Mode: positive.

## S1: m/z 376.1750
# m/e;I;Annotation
105.0338;12;C7H5O+ benzoyl
136.0797;4;
149.0609;100;C9H9O2+ (*CCOC(=O)c1ccccc1)
150.0632;26;
151.0613;5;C5H11O5+
209.1154;3;
241.0771;4;
250.8445;5;
287.0497;5;
313.1091;4;
313.2102;5;
319.1038;5;
353.9654;3;
373.2256;4;
Likely Triethylene glycol dibenzoate, O=C(OCCOCCOCCOC(=O)c1ccccc1)c1ccccc1 (C20H22O6, [M+NH4]+). Class: Benzene and substituted derivatives. This scan alone may not settle the call. Estimated probability 0.90. tR 5.6 min.
Chance of each structure for C20H22O6 [M+NH4]+: Triethylene glycol dibenzoate, O=C(OCCOCCOCCOC(=O)c1ccccc1)c1ccccc1 90%; something else 10%

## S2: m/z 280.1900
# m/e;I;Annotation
109.1005;10;C8H13+
110.1024;11;
119.0912;5;
142.9715;6;
150.0879;8;
152.0710;7;C8H10NO2+
152.1081;5;C9H14NO+
163.0013;5;
195.0911;20;
224.1268;100;C12H18NO3+
225.1362;20;
226.1288;7;
251.1573;5;
280.1924;51;C16H26NO3+ precursor
The ion is C16H26NO3+. This scan alone may not settle the call. Estimated probability 0.96. tR 6.0 min.

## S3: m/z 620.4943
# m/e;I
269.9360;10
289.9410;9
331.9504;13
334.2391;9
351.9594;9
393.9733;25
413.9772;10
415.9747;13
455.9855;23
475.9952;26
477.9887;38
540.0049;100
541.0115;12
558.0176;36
Likely inorganic or metal-containing ion. Estimated probability 0.80. tR 6.5 min.

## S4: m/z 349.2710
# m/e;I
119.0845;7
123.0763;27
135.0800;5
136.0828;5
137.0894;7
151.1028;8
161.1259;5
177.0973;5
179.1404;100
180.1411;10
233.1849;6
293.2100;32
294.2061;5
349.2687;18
The ion is C22H37O3+. This scan alone may not settle the call. Some main peaks are unassigned, so the spectrum may be mixed. tR 6.7 min.

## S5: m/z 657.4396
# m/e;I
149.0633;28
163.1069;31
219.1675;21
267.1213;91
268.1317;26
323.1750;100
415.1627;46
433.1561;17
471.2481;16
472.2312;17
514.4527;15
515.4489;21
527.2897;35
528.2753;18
Best ion formula, uncertain: C39H61O8+. This scan alone may not settle the call. Some main peaks are unassigned, so the spectrum may be mixed. tR 7.5 min.

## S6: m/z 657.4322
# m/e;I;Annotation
119.0727;10;
140.0368;13;
149.0578;16;
162.0234;10;
163.1132;14;C11H15O+
219.1758;17;C15H23O+
267.1238;85;C14H19O5+
323.1868;100;C18H27O5+
324.1971;17;
415.1724;33;C23H27O7+
433.1730;17;
471.2451;13;
527.2897;23;
532.5161;12;
[M+H]+ of C39H60O8; best candidate, uncertain: CC(C)(C)c1cc(CCC(=O)OCC(CO)(CO)COC(=O)CCc2cc(C(C)(C)C)c(O)c(C(C)(C)C)c2)cc(C(C)(C)C)c1O. Class: Benzene and substituted derivatives. This scan alone may not settle the call. Estimated probability 0.58. tR 7.5 min.
Chance of each structure for C39H60O8 [M+H]+: CC(C)(C)c1cc(CCC(=O)OCC(CO)(CO)COC(=O)CCc2cc(C(C)(C)C)c(O)c(C(C)(C)C)c2)cc(C(C)(C)C)c1O 58%; CC(C)(C)c1cc(CCC(=O)OCC(C)(COC(=O)CCc2cc(C(C)(C)C)c(O)c(C(C)(C)C)c2)C(O)O)cc(C(C)(C)C)c1O 5%; something else 37%

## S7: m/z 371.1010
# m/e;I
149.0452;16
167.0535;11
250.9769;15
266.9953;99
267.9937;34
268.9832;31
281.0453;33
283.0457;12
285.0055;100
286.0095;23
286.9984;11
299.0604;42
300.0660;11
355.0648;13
Likely siloxane background ion. Estimated probability 0.95. tR 7.8 min.

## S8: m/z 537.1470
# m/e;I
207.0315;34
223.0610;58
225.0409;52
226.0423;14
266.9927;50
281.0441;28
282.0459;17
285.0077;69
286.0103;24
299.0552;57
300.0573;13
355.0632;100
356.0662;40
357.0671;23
Likely siloxane background ion. Estimated probability 0.95. tR 7.8 min.

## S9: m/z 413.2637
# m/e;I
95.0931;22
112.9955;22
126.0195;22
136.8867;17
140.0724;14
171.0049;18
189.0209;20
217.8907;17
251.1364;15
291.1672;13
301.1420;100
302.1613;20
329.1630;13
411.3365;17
Tentatively Diisooctyl phthalate, CC(C)CCCCCOC(=O)c1ccccc1C(=O)OCCCCCC(C)C or a related isomer (C24H38O4, [M+Na]+). tR 8.4 min.

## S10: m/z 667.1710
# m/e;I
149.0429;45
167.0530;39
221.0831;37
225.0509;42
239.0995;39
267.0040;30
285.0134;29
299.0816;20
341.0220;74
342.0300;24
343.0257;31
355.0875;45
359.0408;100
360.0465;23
Likely siloxane background ion. This scan alone may not settle the call. Estimated probability 0.92. tR 8.7 min.

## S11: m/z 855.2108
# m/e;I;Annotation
167.0672;36;C7H12NaO3+
223.0659;37;
226.0341;40;
284.0891;39;
285.0003;48;
299.0809;46;
300.0513;35;
355.0705;100;
355.0962;76;
356.0637;80;
357.0549;52;
357.0858;51;
357.1067;49;
371.0904;36;
Best ion formula, uncertain: C42H40NaO18+. Estimated probability 0.59. tR 9.5 min.

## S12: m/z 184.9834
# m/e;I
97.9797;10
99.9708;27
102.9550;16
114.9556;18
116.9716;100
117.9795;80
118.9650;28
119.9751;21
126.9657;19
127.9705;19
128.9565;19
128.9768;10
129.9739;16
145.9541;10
Likely inorganic or metal-containing ion. Estimated probability 0.80. tR 10.3 min.

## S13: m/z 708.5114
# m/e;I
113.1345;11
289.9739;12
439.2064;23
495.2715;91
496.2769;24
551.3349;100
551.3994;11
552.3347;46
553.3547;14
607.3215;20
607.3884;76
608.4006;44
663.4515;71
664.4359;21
Precursor loses C2H7N to 663.4515. Tentative formulas, best first: C37H75NO9P+ 0.12. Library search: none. tR 10.3 min.

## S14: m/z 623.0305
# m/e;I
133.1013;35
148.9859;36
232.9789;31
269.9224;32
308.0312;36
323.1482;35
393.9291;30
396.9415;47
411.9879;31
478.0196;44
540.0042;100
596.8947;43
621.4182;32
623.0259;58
By mass alone: 133.1013 C10H13+. No formula scored well. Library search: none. tR 11.4 min.

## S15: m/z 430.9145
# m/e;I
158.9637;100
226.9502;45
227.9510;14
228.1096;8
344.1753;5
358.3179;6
Probably not a sample metabolite as such: salt cluster ion, C6O6F9Na4+. Estimated probability 0.95. tR 12.3 min.

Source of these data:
Sample origin: Oculina patagonica
Instrument: maXis
Setting: 28 °C
Treatment: V. coralliilyticus alone in membrane
Method: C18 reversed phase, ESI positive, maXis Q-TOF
Material: coral tissue
Dataset: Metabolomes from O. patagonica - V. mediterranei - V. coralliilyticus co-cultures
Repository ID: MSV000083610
